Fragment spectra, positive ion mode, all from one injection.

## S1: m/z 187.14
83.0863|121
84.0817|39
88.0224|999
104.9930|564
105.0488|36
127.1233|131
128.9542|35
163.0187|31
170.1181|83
Formula: undetermined. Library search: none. Retention 1008 s.

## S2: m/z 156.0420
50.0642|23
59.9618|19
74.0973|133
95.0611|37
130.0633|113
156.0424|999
Formula: undetermined. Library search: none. Retention 1012 s.

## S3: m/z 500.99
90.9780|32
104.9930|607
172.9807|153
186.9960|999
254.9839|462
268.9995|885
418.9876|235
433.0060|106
Formula: undetermined. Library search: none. Retention 1029 s.

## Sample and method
Species: Bradyrhizobium
MS platform: Q Exactive
Preparation in this study: Spent medium analysed by LC-MS/MS on a Q Exactive in positive mode.
Run details: strain: URHA0013; treatment: bacterial isolate incubation in plant exudates; method: Q Exactive, positive mode, LC-MS/MS; material: spent medium
Study: Avena isolates exudates uptake
Repository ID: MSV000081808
